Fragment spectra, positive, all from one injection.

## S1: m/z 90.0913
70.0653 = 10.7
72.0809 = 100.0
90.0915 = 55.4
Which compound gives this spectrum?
Likely Dimethylethanolamine, CN(C)CCO (C4H11NO, [M+H]+). Likely class: Organonitrogen compounds. The spectrum may be mixed. Retention time: 31.4 min. Energy setting: 53.
Chance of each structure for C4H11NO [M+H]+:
  Dimethylethanolamine, CN(C)CCO: 77%
  something else: 23%
Fragment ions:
  72.0809 C4H10N+ (H2O lost)
  90.0915 C4H12NO+ (precursor)

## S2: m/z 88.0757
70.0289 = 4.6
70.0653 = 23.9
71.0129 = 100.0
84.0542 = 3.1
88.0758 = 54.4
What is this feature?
The ion is C4H10NO+. This scan alone may not settle the call. The spectrum may be mixed. Retention time: 31.3 min. Energy setting: 53.

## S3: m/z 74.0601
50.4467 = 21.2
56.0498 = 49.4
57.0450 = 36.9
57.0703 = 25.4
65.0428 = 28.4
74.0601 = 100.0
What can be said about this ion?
C3H8NO+; most likely C3H7NO as [M+H]+. No structure assigned. The spectrum may be mixed. Retention time: 31.3 min. Energy setting: 53.

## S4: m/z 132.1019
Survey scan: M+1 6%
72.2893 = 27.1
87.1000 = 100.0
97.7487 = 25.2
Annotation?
The ion is C6H14NO2+. This scan alone may not settle the call. Much of the strong signal is not assigned to this ion. Retention time: 31.4 min. Energy setting: 53.

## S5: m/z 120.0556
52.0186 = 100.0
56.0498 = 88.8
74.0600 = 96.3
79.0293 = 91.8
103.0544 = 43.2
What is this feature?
The ion is C6H6N3+. The spectrum may be mixed. Retention time: 31.3 min. Energy setting: 53.

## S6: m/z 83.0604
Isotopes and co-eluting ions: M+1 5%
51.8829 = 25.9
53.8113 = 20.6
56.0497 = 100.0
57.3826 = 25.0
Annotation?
Tentatively Fomepizole, Cc1cn[nH]c1 (C4H6N2, [M+H]+). This scan alone may not settle the call. Retention time: 31.3 min. Energy setting: 53.
Chance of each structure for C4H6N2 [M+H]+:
  Fomepizole, Cc1cn[nH]c1: 60%
  4-methylimidazole, Cc1cnc[nH]1: 8%
  something else: 32%
Fragment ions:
  56.0497 C3H6N+ (HCN lost)

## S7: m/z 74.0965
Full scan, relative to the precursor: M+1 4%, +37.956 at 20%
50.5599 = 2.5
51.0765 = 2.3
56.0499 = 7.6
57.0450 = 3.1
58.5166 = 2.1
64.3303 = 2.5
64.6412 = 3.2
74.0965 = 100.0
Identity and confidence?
Best ion formula, uncertain: C4H12N+. Retention time: 31.3 min. Energy setting: 53.

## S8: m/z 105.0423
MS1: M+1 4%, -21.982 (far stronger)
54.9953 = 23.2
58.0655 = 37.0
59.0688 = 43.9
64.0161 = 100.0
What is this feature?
Best ion formula, uncertain: C4H6N2Na+. Retention time: 31.3 min. Energy setting: 53.

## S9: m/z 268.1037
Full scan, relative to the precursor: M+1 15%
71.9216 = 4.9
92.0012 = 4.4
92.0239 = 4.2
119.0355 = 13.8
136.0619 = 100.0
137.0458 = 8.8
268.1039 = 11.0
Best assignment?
Likely Adenosine, Nc1ncnc2c1ncn2C1OC(CO)C(O)C1O (C10H13N5O4, [M+H]+). Likely class: Purine nucleosides. Retention time: 31.2 min. Energy setting: 53.
Chance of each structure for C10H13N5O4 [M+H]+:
  Adenosine, Nc1ncnc2c1ncn2C1OC(CO)C(O)C1O: 84%
  something else: 16%
Fragment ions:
  92.0239 C4H2N3+
  119.0355 C5H3N4+
  136.0619 C5H6N5+ protonated adenine
  137.0458 C5H5N4O+
  268.1039 C10H14N5O4+ (precursor)

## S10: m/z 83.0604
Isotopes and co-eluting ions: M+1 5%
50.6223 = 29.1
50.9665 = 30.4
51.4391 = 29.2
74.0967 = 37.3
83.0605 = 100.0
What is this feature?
The ion is C4H7N2+. This scan alone may not settle the call. Much of the strong signal is not assigned to this ion. Retention time: 31.3 min. Energy setting: 53.

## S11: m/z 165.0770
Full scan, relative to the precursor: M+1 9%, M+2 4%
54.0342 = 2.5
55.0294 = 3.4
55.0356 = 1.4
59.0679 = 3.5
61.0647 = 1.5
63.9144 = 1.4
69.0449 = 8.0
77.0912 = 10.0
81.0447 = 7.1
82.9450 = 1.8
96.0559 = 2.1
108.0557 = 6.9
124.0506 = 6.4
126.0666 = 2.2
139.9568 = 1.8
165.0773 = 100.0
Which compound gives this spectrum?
Best ion formula, uncertain: C7H9N4O+. Likely class: Imidazopyrimidines. Retention time: 31.3 min. Energy setting: 53.
Fragment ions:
  54.0342 C3H4N+
  55.0294 C2H3N2+
  69.0449 C3H5N2+ (C4H4N2O lost)
  81.0447 C4H5N2+ (C3H4N2O lost)
  96.0559 C4H6N3+ (C3H3NO lost)
  108.0557 C5H6N3+ (C2H3NO lost)
  124.0506 C5H6N3O+ (C2H3N lost)
  126.0666 C5H8N3O+ (C2HN lost)
  165.0773 C7H9N4O+ (precursor)

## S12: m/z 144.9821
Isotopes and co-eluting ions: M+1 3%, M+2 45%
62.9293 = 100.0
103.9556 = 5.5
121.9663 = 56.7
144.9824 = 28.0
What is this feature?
Reads as inorganic or metal-containing ion. Retention time: 31.3 min. Energy setting: 53.

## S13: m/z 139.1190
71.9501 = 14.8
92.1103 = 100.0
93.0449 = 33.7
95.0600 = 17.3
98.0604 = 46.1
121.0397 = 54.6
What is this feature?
No confident formula. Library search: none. Retention time: 31.4 min. Energy setting: 53.

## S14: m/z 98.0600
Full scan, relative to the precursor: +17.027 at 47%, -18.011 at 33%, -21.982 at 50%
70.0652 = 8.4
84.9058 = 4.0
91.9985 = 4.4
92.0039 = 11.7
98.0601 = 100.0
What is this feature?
Best ion formula, uncertain: C5H8NO+. Retention time: 31.4 min. Energy setting: 53.

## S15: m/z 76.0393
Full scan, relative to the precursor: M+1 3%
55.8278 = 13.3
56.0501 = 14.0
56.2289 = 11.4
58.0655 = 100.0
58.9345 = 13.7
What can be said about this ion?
Best ion formula, uncertain: C2H6NO2+. Much of the strong signal is not assigned to this ion. Retention time: 31.3 min. Energy setting: 53.

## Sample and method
Organism: Mus musculus
Acquired on: Thermo Q Exactive Orbitrap
Sample: material: duodenum intestinal content; treatment: vehicle (saline); time: 4 h after injection; sample source: Intestinal content; treatment group: Vehicle
Project: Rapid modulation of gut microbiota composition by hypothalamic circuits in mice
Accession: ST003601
